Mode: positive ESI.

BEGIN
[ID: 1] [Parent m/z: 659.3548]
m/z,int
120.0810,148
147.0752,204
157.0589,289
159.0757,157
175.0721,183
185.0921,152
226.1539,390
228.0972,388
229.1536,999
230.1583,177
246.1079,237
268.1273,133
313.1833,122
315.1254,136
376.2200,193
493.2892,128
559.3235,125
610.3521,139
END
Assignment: Small ions: 147.0752 C5H11N2O3+, 120.0810 C8H10N+. RT = 4.4 min

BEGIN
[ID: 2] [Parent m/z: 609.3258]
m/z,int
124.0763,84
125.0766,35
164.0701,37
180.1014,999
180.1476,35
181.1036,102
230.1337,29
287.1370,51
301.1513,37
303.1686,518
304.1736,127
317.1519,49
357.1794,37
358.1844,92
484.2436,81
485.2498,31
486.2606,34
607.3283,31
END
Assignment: Likely formula C33H44N4O7 ([M+H]+, ion C33H45N4O7+). RT = 5.9 min.
Fragment ions: 358.1844: C17H28NO7+; 317.1519: C22H21O2+; 303.1686: C17H23N2O3+; 287.1370: C16H19N2O3+; 180.1014: C10H14NO2+; 124.0763: C7H10NO+
Structure candidates for C33H44N4O7 [M+H]+, most likely first: CCC1=C(C)C(Cc2[nH]c(Cc3[nH]c(CC4NC(=O)C(C)=C4CCO)c(C)c3CCC(=O)O)c(CCC(=O)O)c2C)NC1=O: 30%; CC=C1C(=O)NC(Cc2[nH]c(Cc3[nH]c(=CC4NC(=O)C(C)C4CC)c(=CO)c3CCC(=O)O)c(CCC(=O)O)c2C)C1C: 4%; CCC1C(=O)NC(Cc2[nH]c(Cc3[nH]c(C=C4NC(=O)C(C)C4CC)c(C)c3CCC(=O)O)c(CCC(=O)O)c2C)C1=CO: 4%; other: 62%

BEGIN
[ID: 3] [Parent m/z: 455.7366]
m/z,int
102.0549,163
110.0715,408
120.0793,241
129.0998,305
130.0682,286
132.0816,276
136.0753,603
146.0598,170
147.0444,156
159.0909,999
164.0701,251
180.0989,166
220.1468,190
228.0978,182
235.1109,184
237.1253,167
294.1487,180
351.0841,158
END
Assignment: Small ions: 159.0909 C10H11N2+, 102.0549 C4H8NO2+. Commonly read as 159.0909 (tryptophan immonium), though other structures fit. RT = 4.2 min

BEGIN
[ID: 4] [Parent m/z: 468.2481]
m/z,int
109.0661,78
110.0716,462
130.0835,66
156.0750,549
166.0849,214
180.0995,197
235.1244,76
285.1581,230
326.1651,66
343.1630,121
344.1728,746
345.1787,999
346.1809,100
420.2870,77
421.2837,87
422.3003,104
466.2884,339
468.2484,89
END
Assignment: Tentative composition C26H34N3O5+. May be an in-source fragment. RT = 5.0 min.
Fragment ions: 468.2484: C26H34N3O5+ (precursor); 345.1787: C19H25N2O4+; 344.1728: C19H24N2O4+•; 343.1630: C19H23N2O4+; 285.1581: C17H21N2O2+; 166.0849: C9H12NO2+; 156.0750: C6H10N3O2+; 110.0716: C5H8N3+

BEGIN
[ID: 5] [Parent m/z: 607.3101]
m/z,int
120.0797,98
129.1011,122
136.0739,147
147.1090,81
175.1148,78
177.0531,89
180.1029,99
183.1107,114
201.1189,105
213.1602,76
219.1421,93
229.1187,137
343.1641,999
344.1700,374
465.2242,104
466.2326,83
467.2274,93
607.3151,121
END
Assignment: Tentative composition C33H43N4O7+. A better scan would help confirm this. RT = 4.8 min.
Fragment ions: 607.3151: C33H43N4O7+ (precursor); 465.2242: C28H33O6+; 343.1641: C19H23N2O4+; 229.1187: C10H17N2O4+; 213.1602: C11H21N2O2+; 183.1107: C9H15N2O2+; 177.0531: C10H9O3+; 136.0739: C6H8N4+•; 129.1011: C6H13N2O+; 120.0797: C8H10N+

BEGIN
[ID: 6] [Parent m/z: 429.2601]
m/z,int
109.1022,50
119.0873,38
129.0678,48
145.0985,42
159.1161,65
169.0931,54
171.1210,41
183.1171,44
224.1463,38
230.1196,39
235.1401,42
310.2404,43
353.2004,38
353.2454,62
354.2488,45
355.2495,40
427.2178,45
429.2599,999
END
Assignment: Tentative composition C24H38NaO5+. A better scan would help confirm this. RT = 6.6 min

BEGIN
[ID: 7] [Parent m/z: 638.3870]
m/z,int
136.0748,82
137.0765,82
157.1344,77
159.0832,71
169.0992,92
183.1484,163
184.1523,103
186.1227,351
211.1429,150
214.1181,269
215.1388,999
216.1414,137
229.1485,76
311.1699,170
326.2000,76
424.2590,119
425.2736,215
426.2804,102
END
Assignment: Likely formula C30H51N7O8 ([M+H]+, ion C30H52N7O8+). RT = 4.3 min.
Fragment ions: 425.2736: C21H37N4O5+; 326.2000: C11H28N5O6+; 215.1388: C10H19N2O3+; 214.1181: C9H16N3O3+; 211.1429: C11H19N2O2+; 186.1227: C8H16N3O2+; 183.1484: C10H19N2O+; 169.0992: C13H13+; 136.0748: C8H10NO+

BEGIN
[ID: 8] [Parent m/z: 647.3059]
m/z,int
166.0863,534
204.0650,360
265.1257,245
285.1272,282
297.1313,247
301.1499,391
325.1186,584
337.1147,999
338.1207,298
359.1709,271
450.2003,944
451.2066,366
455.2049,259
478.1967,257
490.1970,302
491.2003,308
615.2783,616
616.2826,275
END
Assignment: Tentative composition C35H43N4O8+. Class: Tetrapyrroles and derivatives. RT = 6.3 min.
Fragment ions: 615.2783: C34H39N4O7+ (CH4O lost); 491.2003: C27H29N3O6+•; 478.1967: C26H28N3O6+; 450.2003: C25H28N3O5+; 301.1499: C12H21N4O5+; 204.0650: C11H10NO3+; 166.0863: C9H12NO2+

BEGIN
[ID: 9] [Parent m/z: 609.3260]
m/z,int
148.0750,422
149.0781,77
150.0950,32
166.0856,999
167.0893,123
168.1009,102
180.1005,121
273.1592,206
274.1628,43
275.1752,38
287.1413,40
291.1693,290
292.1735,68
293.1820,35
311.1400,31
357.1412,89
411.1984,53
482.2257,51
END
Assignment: Likely formula C33H44N4O7 ([M+H]+, ion C33H45N4O7+). RT = 6.4 min.
Fragment ions: 482.2257: C26H32N3O6+; 291.1693: C16H23N2O3+; 287.1413: C21H19O+; 273.1592: C16H21N2O2+; 180.1005: C10H14NO2+; 168.1009: C9H14NO2+; 166.0856: C9H12NO2+; 148.0750: C9H10NO+
Structure candidates for C33H44N4O7 [M+H]+, most likely first: CCC1=C(C)C(Cc2[nH]c(Cc3[nH]c(CC4NC(=O)C(C)=C4CCO)c(C)c3CCC(=O)O)c(CCC(=O)O)c2C)NC1=O: 6%; CCC1C(=O)NC(Cc2[nH]c(Cc3[nH]c(C=C4NC(=O)C(C)C4CC)c(C)c3CCC(=O)O)c(CCC(=O)O)c2C)C1=CO: 5%; CCC1=C(C)C(O)(Cc2[nH]c(Cc3[nH]c(C=C4NC(=O)C(C)C4CC)c(C)c3CCC(=O)O)c(CCC(=O)O)c2C)NC1=O: 4%; other: 85%

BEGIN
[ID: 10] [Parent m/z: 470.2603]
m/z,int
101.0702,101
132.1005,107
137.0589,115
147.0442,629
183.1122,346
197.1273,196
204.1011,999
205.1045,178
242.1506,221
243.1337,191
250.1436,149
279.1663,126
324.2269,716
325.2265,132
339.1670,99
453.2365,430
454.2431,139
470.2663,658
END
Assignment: Small ions: 101.0702 C4H9N2O+. Ranked ion formulas (unconfirmed): C24H37N3NaO5+, score 0.15. RT = 4.0 min

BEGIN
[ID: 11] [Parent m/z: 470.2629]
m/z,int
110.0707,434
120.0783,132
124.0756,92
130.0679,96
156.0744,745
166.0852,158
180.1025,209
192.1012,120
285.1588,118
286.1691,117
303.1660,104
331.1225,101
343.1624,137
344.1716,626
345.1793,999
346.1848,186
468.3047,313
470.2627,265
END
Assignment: Small ions: 124.0756 C7H10NO+. RT = 5.0 min

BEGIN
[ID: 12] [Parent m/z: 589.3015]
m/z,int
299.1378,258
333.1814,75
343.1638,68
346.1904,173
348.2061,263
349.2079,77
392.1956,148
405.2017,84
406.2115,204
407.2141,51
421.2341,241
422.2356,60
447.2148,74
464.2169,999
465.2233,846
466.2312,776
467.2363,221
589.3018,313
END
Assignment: Likely formula C33H40N4O6 ([M+H]+, ion C33H41N4O6+). RT = 6.1 min.
Fragment ions: 589.3018: C33H41N4O6+ (precursor); 466.2312: C26H32N3O5+; 465.2233: C28H33O6+; 447.2148: C28H31O5+; 406.2115: C24H28N3O3+; 392.1956: C23H26N3O3+; 348.2061: C22H26N3O+; 346.1904: C22H24N3O+; 343.1638: C19H23N2O4+; 299.1378: C17H19N2O3+
Structure candidates for C33H40N4O6 [M+H]+, most likely first: CC=C1C(=CC2=NC(=Cc3[nH]c(CC4NC(=O)C(CC)=C4C)c(C)c3CCC(=O)O)C(CCC(=O)O)=C2C)NC(=O)C1C (in silico): 13%; other: 87%

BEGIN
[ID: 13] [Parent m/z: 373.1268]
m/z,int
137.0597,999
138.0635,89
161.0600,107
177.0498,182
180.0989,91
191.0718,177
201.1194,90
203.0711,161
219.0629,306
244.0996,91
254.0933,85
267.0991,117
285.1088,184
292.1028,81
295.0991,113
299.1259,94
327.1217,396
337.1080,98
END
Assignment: Likely formula C20H20O7 ([M+H]+, ion C20H21O7+). RT = 4.8 min.
Fragment ions: 337.1080: C20H17O5+ (2 H2O lost); 327.1217: C19H19O5+ (CH2O2 lost); 299.1259: C18H19O4+ (C2H2O3 lost); 285.1088: C17H17O4+ (C3H4O3 lost); 267.0991: C17H15O3+; 219.0629: C12H11O4+; 161.0600: C10H9O2+; 137.0597: C8H9O2+

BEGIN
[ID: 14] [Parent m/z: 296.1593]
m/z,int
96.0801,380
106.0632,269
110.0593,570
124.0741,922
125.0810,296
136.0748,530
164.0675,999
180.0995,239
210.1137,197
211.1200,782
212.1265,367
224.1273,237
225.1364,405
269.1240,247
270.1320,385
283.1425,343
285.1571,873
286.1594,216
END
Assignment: Tentative composition C14H22N3O4+. This spectrum alone may not be enough to confirm it. RT = 5.3 min

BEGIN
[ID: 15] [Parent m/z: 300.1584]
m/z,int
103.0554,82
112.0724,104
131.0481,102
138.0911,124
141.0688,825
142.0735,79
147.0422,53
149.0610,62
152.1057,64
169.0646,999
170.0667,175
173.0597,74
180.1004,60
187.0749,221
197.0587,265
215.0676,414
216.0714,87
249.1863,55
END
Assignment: [M+H]+ of C18H21NO3; best candidate, uncertain: O=C(C=CC=CC=Cc1ccc(O)c(O)c1)N1CCCCC1. RT = 6.4 min.
Fragment ions: 197.0587: C13H9O2+; 187.0749: C12H11O2+; 180.1004: C10H14NO2+; 173.0597: C11H9O2+; 169.0646: C12H9O+; 152.1057: C9H14NO+; 147.0422: C9H7O2+; 141.0688: C11H9+; 138.0911: C8H12NO+; 131.0481: C9H7O+
Structure candidates for C18H21NO3 [M+H]+, most likely first: O=C(C=CC=CC=Cc1ccc(O)c(O)c1)N1CCCCC1: 67%; other: 33%

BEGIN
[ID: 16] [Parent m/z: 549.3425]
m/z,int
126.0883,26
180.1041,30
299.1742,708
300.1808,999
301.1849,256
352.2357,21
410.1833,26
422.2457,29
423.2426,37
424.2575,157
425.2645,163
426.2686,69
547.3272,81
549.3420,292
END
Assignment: Likely formula C32H44N4O4 ([M+H]+, ion C32H45N4O4+). A better scan would help confirm this. RT = 6.1 min.
Fragment ions: 549.3420: C32H45N4O4+ (precursor); 425.2645: C27H37O4+; 424.2575: C25H34N3O3+; 300.1808: C18H24N2O2+•; 299.1742: C18H23N2O2+

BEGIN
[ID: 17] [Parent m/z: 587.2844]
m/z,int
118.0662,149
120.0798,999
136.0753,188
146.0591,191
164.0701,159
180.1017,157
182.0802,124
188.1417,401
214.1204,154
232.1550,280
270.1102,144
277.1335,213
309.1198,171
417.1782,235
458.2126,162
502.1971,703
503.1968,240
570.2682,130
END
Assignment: Likely formula C33H38N4O6 ([M+H]+, ion C33H39N4O6+). RT = 4.6 min.
Fragment ions: 502.1971: C28H28N3O6+ (C5H11N lost); 417.1782: C25H25N2O4+; 277.1335: C18H17N2O+; 270.1102: C16H16NO3+; 232.1550: C14H20N2O+•; 188.1417: C13H18N+; 182.0802: C9H12NO3+; 180.1017: C10H14NO2+; 164.0701: C9H10NO2+; 146.0591: C9H8NO+; 136.0753: C8H10NO+; 120.0798: C8H10N+

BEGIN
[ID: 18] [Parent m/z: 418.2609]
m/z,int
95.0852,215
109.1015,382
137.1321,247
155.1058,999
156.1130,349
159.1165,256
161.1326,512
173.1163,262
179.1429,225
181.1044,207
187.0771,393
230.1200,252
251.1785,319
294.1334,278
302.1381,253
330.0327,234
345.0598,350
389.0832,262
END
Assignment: Likely formula C21H39NO5S ([M+H]+, ion C21H40NO5S+). A better scan would help confirm this. RT = 6.5 min.
Fragment ions: 251.1785: C19H23+; 230.1200: C11H20NO2S+; 187.0771: C9H15O2S+; 181.1044: C11H17S+; 179.1429: C12H19O+; 173.1163: C9H17O3+; 161.1326: C12H17+; 159.1165: C12H15+; 155.1058: C9H15O2+; 137.1321: C10H17+; 109.1015: C8H13+; 95.0852: C7H11+

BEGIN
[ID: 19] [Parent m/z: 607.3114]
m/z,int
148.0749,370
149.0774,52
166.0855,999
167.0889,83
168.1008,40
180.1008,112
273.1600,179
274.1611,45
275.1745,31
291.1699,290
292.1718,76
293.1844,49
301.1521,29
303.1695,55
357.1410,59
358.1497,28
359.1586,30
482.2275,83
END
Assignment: Likely formula C33H42N4O7 ([M+H]+, ion C33H43N4O7+). RT = 6.4 min.
Fragment ions: 303.1695: C17H23N2O3+; 293.1844: C16H25N2O3+; 291.1699: C16H23N2O3+; 273.1600: C16H21N2O2+; 180.1008: C10H14NO2+; 166.0855: C9H12NO2+; 148.0749: C9H10NO+

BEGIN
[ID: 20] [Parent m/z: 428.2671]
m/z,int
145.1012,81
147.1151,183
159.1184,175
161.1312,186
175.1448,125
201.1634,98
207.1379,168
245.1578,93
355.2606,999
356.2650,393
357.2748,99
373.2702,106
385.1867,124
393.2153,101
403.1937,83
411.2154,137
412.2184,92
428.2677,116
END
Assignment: Small ions: 161.1312 C12H17+, 145.1012 C11H13+. RT = 6.1 min

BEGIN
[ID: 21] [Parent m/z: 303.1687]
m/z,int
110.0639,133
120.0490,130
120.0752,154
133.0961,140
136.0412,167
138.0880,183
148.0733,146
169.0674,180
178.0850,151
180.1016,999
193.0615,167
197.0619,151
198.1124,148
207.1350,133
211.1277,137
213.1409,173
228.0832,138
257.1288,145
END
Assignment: Tentative composition C17H23N2O3+. A better scan would help confirm this. Much of the strong signal is not assigned to this ion. RT = 5.0 min

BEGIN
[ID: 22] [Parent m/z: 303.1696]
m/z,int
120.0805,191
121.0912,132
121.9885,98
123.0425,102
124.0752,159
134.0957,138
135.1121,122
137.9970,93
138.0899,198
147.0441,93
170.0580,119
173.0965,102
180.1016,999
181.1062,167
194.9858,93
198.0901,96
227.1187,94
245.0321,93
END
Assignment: Tentative composition C17H23N2O3+. RT = 4.4 min.
Fragment ions: 198.0901: C13H12NO+; 180.1016: C10H14NO2+; 173.0965: C12H13O+; 147.0441: C9H7O2+; 138.0899: C8H12NO+; 135.1121: C5H15N2O2+; 134.0957: C9H12N+; 124.0752: C7H10NO+; 123.0425: C7H7O2+; 120.0805: C8H10N+

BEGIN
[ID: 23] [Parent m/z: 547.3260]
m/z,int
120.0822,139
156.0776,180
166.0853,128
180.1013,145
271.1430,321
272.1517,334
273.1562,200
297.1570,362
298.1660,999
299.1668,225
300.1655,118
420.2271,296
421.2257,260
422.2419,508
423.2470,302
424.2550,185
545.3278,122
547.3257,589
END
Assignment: Tentative composition C32H43N4O4+. A better scan would help confirm this. RT = 5.8 min.
Fragment ions: 547.3257: C32H43N4O4+ (precursor); 424.2550: C25H34N3O3+; 423.2470: C25H33N3O3+•; 422.2419: C25H32N3O3+; 421.2257: C29H29N2O+; 420.2271: C25H30N3O3+; 298.1660: C18H22N2O2+•; 297.1570: C18H21N2O2+; 273.1562: C11H21N4O4+; 272.1517: C16H20N2O2+•; 271.1430: C16H19N2O2+; 180.1013: C10H14NO2+; 166.0853: C9H12NO2+

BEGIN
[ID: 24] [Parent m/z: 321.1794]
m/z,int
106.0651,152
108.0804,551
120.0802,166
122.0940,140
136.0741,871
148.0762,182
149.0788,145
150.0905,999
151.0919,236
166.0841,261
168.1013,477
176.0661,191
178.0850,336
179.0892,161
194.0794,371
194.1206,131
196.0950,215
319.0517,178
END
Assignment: Tentative composition C17H25N2O4+. A better scan would help confirm this. RT = 5.1 min.
Fragment ions: 196.0950: C10H14NO3+; 194.0794: C10H12NO3+; 178.0850: C10H12NO2+; 168.1013: C9H14NO2+; 150.0905: C9H12NO+; 148.0762: C9H10NO+; 136.0741: C8H10NO+; 120.0802: C8H10N+; 108.0804: C7H10N+; 106.0651: C7H8N+

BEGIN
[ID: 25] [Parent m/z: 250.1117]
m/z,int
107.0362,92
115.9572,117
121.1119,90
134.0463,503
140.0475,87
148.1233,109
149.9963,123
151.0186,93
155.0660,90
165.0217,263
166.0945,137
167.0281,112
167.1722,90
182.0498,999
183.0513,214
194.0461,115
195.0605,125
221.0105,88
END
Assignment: Likely formula C11H15N5S ([M+H]+, ion C11H16N5S+). RT = 5.8 min.
Fragment ions: 182.0498: C6H8N5S+ (C5H8 lost); 165.0217: C6H5N4S+ (C5H11N lost); 134.0463: C5H4N5+
Structure candidates for C11H15N5S [M+H]+, most likely first: N-(3-methylbut-2-enyl)-2-methylsulfanyl-7H-purin-6-amine, CSc1nc(NCC=C(C)C)c2[nH]cnc2n1: 39%; 2-methylsulfanyl-N-pent-1-enyl-7H-purin-6-amine, CCCC=CNc1nc(SC)nc2nc[nH]c12: 4%; N-(3-methylbut-3-enyl)-2-methylsulfanyl-7H-purin-6-amine, C=C(C)CCNc1nc(SC)nc2nc[nH]c12: 3%; other: 54%

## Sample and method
The study covers: Homo sapiens, Rattus norvegicus
Acquired on: maXis
Preparation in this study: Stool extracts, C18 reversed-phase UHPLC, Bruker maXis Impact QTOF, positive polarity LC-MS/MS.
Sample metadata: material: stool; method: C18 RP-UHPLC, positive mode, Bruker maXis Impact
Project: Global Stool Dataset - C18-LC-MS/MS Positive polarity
